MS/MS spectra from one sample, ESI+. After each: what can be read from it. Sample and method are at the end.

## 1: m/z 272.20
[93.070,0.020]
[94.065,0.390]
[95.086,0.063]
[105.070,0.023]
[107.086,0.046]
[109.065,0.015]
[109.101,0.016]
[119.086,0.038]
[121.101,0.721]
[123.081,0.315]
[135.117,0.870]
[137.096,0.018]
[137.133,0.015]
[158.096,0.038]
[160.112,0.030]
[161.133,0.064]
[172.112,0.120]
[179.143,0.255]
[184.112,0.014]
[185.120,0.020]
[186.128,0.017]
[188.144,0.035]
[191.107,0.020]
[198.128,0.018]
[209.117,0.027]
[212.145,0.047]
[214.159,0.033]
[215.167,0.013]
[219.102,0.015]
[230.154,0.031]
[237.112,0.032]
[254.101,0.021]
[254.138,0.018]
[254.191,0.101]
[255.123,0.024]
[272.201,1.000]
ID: Small ions: 172.112 C12H14N+, 161.133 C12H17+, 135.117 C10H15+, 123.081 C8H11O+, 121.101 C9H13+, 107.086 C8H11+, 95.086 C7H11+, 94.065 C6H8N+. Formula: undetermined. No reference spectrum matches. Eluted at 5.0 min.

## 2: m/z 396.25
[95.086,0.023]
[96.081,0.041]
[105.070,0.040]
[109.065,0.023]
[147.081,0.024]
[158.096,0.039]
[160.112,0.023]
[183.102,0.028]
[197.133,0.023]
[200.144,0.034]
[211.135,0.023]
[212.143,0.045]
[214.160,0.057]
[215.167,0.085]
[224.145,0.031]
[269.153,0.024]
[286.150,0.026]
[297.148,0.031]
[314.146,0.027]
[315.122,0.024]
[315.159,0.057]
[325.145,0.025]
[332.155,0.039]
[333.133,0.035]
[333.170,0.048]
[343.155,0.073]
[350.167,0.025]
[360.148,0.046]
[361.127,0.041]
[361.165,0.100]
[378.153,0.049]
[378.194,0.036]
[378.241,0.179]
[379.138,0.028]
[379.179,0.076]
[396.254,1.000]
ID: Small ions: 160.112 C11H14N+, 158.096 C11H12N+, 109.065 C7H9O+, 105.070 C8H9+, 96.081 C6H10N+, 95.086 C7H11+. Formula: undetermined. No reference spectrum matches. Eluted at 5.6 min.

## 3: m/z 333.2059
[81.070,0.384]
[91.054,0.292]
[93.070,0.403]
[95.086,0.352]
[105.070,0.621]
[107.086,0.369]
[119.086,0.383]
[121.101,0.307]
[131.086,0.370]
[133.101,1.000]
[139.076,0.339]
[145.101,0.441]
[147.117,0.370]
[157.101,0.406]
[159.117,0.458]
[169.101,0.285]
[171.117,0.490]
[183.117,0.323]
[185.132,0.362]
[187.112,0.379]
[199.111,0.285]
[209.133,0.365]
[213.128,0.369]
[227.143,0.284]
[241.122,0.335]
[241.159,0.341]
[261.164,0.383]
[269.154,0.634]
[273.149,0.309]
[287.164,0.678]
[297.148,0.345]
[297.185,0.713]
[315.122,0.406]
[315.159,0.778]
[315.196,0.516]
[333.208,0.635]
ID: Small ions: 171.117 C13H15+, 169.101 C13H13+, 159.117 C12H15+, 157.101 C12H13+, 147.117 C11H15+, 131.086 C10H11+, 121.101 C9H13+, 119.086 C9H11+, 107.086 C8H11+, 105.070 C8H9+, 95.086 C7H11+, 93.070 C7H9+, 91.054 C7H7+, 81.070 C6H9+. Possible markers: 91.054 (benzyl or tropylium). Formula: undetermined. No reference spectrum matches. Eluted at 6.0 min.

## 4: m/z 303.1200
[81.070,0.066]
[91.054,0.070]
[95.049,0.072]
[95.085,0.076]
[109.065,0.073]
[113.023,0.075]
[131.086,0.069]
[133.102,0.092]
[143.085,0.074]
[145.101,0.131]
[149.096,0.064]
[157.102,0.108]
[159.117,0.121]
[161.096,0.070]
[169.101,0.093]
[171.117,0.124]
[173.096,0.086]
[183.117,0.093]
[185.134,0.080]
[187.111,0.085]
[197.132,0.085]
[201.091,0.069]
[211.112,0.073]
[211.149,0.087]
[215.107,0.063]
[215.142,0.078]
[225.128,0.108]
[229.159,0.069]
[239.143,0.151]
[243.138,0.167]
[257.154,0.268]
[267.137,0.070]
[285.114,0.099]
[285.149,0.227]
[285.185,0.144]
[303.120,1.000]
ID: Small ions: 171.117 C13H15+, 159.117 C12H15+, 157.102 C12H13+, 149.096 C10H13O+, 143.085 C11H11+, 131.086 C10H11+, 113.023 C5H5O3+, 109.065 C7H9O+, 95.085 C7H11+, 95.049 C6H7O+, 91.054 C7H7+, 81.070 C6H9+. Possible markers: 91.054 (benzyl or tropylium). Formula: undetermined. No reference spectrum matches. Eluted at 6.3 min.

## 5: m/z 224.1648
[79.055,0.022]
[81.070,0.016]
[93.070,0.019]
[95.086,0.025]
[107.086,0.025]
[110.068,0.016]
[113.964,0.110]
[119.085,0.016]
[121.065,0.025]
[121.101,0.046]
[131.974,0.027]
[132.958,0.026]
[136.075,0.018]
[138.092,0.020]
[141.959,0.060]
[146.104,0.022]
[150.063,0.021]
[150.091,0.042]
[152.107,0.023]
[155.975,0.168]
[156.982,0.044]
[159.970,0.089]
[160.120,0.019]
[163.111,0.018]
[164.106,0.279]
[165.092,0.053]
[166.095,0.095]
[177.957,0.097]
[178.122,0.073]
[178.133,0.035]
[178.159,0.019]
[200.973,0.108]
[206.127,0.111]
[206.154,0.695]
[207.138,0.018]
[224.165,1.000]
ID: Small ions: 165.092 C10H13O2+, 121.101 C9H13+. Formula: undetermined. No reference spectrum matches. Eluted at 6.7 min.

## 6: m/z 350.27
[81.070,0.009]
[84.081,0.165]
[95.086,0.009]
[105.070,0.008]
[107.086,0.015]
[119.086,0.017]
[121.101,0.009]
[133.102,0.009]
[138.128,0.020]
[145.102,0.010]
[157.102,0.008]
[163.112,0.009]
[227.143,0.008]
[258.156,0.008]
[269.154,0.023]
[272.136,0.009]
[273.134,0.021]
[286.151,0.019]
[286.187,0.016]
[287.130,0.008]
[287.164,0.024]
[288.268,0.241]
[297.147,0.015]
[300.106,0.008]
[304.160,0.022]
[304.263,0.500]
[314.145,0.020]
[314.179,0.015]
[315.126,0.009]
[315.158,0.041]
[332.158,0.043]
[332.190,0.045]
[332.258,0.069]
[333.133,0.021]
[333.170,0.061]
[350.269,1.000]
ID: Small ions: 84.081 C5H10N+. Possible markers: 84.081 (lysine or pipecolate immonium). Formula: undetermined. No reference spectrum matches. Eluted at 6.5 min.

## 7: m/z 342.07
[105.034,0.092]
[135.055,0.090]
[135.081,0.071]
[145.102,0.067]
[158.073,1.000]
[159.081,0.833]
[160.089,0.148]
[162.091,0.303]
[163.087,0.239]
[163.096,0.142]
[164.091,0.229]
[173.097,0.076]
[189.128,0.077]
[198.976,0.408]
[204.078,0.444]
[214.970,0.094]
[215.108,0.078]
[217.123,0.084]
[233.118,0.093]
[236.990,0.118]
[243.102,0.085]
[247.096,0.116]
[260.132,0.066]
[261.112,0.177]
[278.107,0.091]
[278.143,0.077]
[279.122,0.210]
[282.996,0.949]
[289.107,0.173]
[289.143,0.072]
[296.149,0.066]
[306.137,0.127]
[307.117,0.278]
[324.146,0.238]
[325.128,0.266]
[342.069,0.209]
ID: Small ions: 135.081 C9H11O+. Formula: undetermined. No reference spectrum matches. Eluted at 4.4 min.

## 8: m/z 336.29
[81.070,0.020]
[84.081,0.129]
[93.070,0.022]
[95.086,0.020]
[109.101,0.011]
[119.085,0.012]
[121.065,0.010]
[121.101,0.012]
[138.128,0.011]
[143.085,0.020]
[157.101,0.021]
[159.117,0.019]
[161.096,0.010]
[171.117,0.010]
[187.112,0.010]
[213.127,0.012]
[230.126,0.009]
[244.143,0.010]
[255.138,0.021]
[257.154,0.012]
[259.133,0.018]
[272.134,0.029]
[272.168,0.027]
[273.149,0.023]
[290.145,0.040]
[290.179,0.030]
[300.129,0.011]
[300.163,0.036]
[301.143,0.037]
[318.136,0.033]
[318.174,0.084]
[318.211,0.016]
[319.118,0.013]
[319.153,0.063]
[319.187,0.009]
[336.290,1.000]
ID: Small ions: 138.128 C9H16N+, 121.101 C9H13+, 121.065 C8H9O+, 119.085 C9H11+, 109.101 C8H13+, 95.086 C7H11+, 93.070 C7H9+, 84.081 C5H10N+, 81.070 C6H9+. Possible markers: 84.081 (lysine or pipecolate immonium). Formula: undetermined. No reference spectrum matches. Eluted at 6.2 min.

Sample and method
Source given for the study: environmental samples
Instrument: Q Exactive
Preparation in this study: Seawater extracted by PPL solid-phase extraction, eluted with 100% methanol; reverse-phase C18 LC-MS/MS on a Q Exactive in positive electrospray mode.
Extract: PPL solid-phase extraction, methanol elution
Material: seawater dissolved organic matter
Latitude and longitude as deposited: 34.85 N, 121.48 W
Method: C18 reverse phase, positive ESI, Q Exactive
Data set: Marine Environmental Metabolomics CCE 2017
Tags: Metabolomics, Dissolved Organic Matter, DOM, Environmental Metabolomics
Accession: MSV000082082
